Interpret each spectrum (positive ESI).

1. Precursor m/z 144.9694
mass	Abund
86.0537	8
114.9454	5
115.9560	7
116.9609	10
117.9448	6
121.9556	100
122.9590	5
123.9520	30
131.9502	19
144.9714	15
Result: Likely inorganic or metal-containing ion. (p = 0.80). Retention 8.6 min.

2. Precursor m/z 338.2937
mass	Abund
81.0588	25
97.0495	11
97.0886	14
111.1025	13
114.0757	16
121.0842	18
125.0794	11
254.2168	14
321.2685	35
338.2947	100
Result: Losses from the precursor: NH3 to 321.2685. By mass alone: 121.0842 C5H13O3+. Formula: undetermined. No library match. Retention 7.8 min.

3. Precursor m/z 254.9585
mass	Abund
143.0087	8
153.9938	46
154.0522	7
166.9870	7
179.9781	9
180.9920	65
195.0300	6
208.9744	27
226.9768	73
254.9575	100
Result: Likely inorganic or metal-containing ion. (p = 0.80). Retention 3.2 min.

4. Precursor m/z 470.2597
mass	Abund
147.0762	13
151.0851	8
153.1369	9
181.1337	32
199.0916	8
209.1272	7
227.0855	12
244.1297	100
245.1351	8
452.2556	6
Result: Ion formula probably C21H36N5O7+. This ion alone may not settle the call. (p = 0.71). Retention 2.1 min.
Assigned peaks: 244.1297 = C10H18N3O4+; 209.1272 = C11H17N2O2+; 199.0916 = C5H15N2O6+; 181.1337 = C10H17N2O+; 153.1369 = C9H17N2+; 147.0762 = C5H11N2O3+

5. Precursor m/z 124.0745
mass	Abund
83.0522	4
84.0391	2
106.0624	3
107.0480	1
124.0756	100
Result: Ion formula probably C7H10NO+. This scan alone may not settle the call. Retention 8.5 min.

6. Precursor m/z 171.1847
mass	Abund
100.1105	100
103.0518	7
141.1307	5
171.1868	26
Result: C10H23N2+; most likely C10H22N2 as [M+H]+. No structure assigned. (p = 0.71). Retention 10.0 min.
Assigned peaks: 171.1868 = C10H23N2+ precursor; 100.1105 = C6H14N+ (loss of C4H9N)

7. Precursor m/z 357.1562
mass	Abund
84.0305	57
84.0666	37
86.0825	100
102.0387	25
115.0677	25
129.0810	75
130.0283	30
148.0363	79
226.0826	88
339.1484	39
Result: Ranked ion formulas (unconfirmed): C16H26N2O5P+ 0.36. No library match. Retention 2.3 min.

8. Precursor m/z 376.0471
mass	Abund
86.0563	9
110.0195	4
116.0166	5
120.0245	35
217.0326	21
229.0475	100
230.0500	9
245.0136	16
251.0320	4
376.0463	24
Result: Formula: undetermined. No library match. Retention 2.6 min.

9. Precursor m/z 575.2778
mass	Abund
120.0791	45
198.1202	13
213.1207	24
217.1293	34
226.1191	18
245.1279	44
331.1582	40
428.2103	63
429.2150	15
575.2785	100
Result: [M+H]+ of C27H38N6O8; probably NC(=O)CCC(NC(=O)C1CCCN1C(=O)C1CCCN1C(=O)C(N)Cc1ccccc1)C(=O)NC(CO)C(=O)O or a near isomer. Likely class: Polypeptides. (p = 0.74). Retention 2.1 min.
Ranked candidates for C27H38N6O8 [M+H]+: NC(=O)CCC(NC(=O)C1CCCN1C(=O)C1CCCN1C(=O)C(N)Cc1ccccc1)C(=O)NC(CO)C(=O)O 0.74; not listed 0.26
Assigned peaks: 575.2785 = C27H39N6O8+ precursor; 245.1279 = C14H17N2O2+; 226.1191 = C10H16N3O3+; 217.1293 = C8H17N4O3+; 120.0791 = C8H10N+

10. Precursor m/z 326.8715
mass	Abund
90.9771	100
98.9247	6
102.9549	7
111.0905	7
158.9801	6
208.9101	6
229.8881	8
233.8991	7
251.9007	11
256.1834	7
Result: Likely inorganic or metal-containing ion. This scan alone may not settle the call. (p = 0.77). Retention 9.9 min.

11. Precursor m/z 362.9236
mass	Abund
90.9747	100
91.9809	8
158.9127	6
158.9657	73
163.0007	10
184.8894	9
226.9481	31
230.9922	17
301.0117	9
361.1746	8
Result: Likely inorganic or metal-containing ion. (p = 0.80). Retention 10.0 min.

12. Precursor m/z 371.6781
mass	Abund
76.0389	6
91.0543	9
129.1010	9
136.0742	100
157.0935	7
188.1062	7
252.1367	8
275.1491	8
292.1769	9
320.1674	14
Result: By mass alone: 91.0543 C7H7+, 76.0389 C2H6NO2+. Formula: undetermined. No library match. Retention 2.1 min.

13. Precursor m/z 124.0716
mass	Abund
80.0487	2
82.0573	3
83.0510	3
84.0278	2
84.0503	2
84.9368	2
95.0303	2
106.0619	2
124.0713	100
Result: Ion formula probably C2H10N3O3+. This scan alone may not settle the call. Retention 8.1 min.

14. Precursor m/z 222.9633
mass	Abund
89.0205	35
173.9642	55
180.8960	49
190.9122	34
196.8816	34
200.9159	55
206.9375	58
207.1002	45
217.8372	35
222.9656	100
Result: Likely inorganic or metal-containing ion. This scan alone may not settle the call. (p = 0.77). Retention 3.4 min.

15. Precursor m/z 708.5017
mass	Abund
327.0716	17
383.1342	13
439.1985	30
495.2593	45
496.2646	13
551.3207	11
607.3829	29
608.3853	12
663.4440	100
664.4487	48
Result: Losses from the precursor: C2H7N to 663.4440. Ranked ion formulas (unconfirmed): C40H70NO9+ 0.14. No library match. Retention 9.8 min.

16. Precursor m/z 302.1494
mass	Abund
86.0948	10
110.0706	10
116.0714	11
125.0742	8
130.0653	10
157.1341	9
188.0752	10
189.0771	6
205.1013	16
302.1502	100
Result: Ion formula probably C16H20N3O3+. (p = 0.61). Retention 2.0 min.
Ranked candidates: prolyltryptophan, O=C(O)C(Cc1c[nH]c2ccccc12)NC(=O)C1CCCN1 as [M+H]+ 0.14; CC(O)CC(N)C(=O)NC(Cc1c[nH]c2ccccc12)C(=O)O as [M+H-H2O]+ (in silico) 0.03; not listed 0.83
Assigned peaks: 302.1502 = C16H20N3O3+ precursor; 130.0653 = C9H8N+; 116.0714 = C5H10NO2+; 110.0706 = C5H8N3+; 86.0948 = C5H12N+

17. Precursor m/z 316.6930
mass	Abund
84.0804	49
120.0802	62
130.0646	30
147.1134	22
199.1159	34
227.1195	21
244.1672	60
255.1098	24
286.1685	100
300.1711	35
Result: By mass alone: 84.0804 C5H10N+. Formula: undetermined. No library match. Retention 2.1 min.

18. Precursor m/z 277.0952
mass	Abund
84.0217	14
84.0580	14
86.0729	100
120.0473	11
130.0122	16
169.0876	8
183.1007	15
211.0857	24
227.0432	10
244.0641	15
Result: Ranked ion formulas (unconfirmed): C10H18N2O5P+ 0.09. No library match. Retention 2.4 min.

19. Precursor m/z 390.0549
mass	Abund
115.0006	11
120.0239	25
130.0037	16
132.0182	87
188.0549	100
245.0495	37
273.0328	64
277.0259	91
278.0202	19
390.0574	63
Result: By mass alone: 115.0006 C4H3O4+. Formula: undetermined. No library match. Retention 3.0 min.

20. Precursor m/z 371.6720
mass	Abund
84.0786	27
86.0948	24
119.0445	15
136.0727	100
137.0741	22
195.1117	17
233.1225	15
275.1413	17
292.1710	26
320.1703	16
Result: By mass alone: 86.0948 C5H12N+. Formula: undetermined. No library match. Retention 2.1 min.

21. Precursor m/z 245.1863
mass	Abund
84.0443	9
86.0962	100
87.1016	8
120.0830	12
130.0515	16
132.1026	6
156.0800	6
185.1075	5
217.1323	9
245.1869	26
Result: [M+H]+ of C12H24N2O3; probably H-Ile-Leu-OH, CCC(C)C(N)C(=O)NC(CC(C)C)C(=O)O or a near isomer. Likely class: Carboxylic acids and derivatives. (p = 0.72). Retention 2.1 min.
Ranked candidates for C12H24N2O3 [M+H]+: Leucylleucine, CC(C)CC(N)C(=O)NC(CC(C)C)C(=O)O 0.30; H-Leu-Ile-OH, CCC(C)C(NC(=O)C(N)CC(C)C)C(=O)O 0.08; H-Ile-Leu-OH, CCC(C)C(N)C(=O)NC(CC(C)C)C(=O)O 0.06; Isoleucylisoleucine, CCC(C)C(N)C(=O)NC(C(=O)O)C(C)CC 0.04; not listed 0.52
Assigned peaks: 245.1869 = C12H25N2O3+ precursor; 132.1026 = C6H14NO2+; 86.0962 = C5H12N+; 84.0443 = C4H6NO+

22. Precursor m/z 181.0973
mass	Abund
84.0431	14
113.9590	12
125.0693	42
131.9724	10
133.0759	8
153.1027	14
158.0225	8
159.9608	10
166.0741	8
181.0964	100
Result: Ion formula probably C9H13N2O2+. Possibly formed in the source. (p = 0.83). Retention 2.0 min.
Assigned peaks: 181.0964 = C9H13N2O2+ precursor; 153.1027 = C8H13N2O+ (loss of CO); 133.0759 = C8H9N2+ (loss of CH4O2); 125.0693 = C6H9N2O+ (loss of C3H4O); 84.0431 = C4H6NO+ (loss of C5H7NO)

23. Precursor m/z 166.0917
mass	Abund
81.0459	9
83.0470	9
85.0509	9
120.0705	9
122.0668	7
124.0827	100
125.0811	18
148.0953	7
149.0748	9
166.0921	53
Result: Formula: undetermined. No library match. Retention 9.5 min.

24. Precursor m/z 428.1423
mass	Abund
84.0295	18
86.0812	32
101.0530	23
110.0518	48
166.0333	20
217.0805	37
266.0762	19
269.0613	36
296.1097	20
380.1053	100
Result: Formula: undetermined. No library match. Retention 2.3 min.

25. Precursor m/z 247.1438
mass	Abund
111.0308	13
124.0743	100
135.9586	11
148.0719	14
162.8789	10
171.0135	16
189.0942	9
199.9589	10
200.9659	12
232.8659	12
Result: The ion at 124.0743 would be the monomer if this is a proton-bound dimer. Ranked ion formulas (unconfirmed): C14H19N2O2+ 0.10. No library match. Retention 8.6 min.

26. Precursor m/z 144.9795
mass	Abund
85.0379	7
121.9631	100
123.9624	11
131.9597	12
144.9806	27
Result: Likely inorganic or metal-containing ion. (p = 0.80). Retention 9.7 min.

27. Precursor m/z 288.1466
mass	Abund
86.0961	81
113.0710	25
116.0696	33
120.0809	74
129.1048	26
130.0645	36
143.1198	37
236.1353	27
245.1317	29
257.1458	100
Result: By mass alone: 120.0809 C8H10N+, 116.0696 C5H10NO2+, 113.0710 C5H9N2O+, 86.0961 C5H12N+. Formula: undetermined. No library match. Retention 2.1 min.

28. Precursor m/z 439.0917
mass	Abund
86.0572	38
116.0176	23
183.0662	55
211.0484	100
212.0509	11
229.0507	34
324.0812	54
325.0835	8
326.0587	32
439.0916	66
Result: Ranked ion formulas (unconfirmed): C17H19N4O8S+ 0.13. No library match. Retention 2.6 min.

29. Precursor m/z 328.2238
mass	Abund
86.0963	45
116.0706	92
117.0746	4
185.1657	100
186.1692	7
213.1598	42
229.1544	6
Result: [M+H]+ of C16H29N3O4; a weak lead is Leu-Val-Pro, CC(C)CC(N)C(=O)NC(C(=O)N1CCCC1C(=O)O)C(C)C or something close to it. Likely class: Carboxylic acids and derivatives. (p = 0.52). Retention 2.1 min.
Ranked candidates for C16H29N3O4 [M+H]+: Ile-Val-Pro, CCC(C)C(N)C(=O)NC(C(=O)N1CCCC1C(=O)O)C(C)C 0.10; Val-Ile-Pro, CCC(C)C(NC(=O)C(N)C(C)C)C(=O)N1CCCC1C(=O)O 0.08; Leu-Val-Pro, CC(C)CC(N)C(=O)NC(C(=O)N1CCCC1C(=O)O)C(C)C 0.06; Val-Leu-Pro, CC(C)CC(NC(=O)C(N)C(C)C)C(=O)N1CCCC1C(=O)O 0.04; not listed 0.72
Assigned peaks: 229.1544 = C11H21N2O3+ (loss of C5H9NO); 213.1598 = C11H21N2O2+; 185.1657 = C10H21N2O+; 116.0706 = C5H10NO2+; 86.0963 = C5H12N+

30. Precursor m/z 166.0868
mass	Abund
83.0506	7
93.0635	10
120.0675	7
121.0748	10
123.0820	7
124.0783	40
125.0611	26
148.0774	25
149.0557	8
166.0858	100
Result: Ion formula C9H12NO2+; adduct and structure open. Retention 9.0 min.

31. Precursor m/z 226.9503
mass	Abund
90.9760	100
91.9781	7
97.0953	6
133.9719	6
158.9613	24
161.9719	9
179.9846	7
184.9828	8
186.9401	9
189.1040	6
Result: Likely inorganic or metal-containing ion. (p = 0.80). Retention 9.9 min.

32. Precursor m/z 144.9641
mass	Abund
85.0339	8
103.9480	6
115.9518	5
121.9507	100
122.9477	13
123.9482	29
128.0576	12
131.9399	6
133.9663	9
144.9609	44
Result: Likely inorganic or metal-containing ion. (p = 0.80). Retention 8.1 min.

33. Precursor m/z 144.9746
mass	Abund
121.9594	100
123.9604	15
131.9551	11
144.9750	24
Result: Likely inorganic or metal-containing ion. (p = 0.80). Retention 9.2 min.

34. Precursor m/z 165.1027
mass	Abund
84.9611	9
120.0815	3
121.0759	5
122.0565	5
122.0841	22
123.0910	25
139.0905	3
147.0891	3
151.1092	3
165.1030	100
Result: C9H13N2O+; most likely C9H12N2O as [M+H]+. No structure assigned. Likely class: Diazines. This scan alone may not settle the call. (p = 0.93). Retention 2.1 min.
Assigned peaks: 165.1030 = C9H13N2O+ precursor; 123.0910 = C7H11N2+ (loss of C2H2O); 121.0759 = C7H9N2+ (loss of C2H4O); 120.0815 = C8H10N+ (loss of CH3NO)

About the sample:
Study organism: Escherichia coli
Mass spectrometer: maXis 4G
Study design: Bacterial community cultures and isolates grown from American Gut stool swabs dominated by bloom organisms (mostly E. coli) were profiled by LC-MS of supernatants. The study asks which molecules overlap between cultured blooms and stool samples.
Extract: solid-phase extraction, methanol eluate
Medium: tryptic soy broth
Material: culture supernatant
Project: AMG Bloom Attack
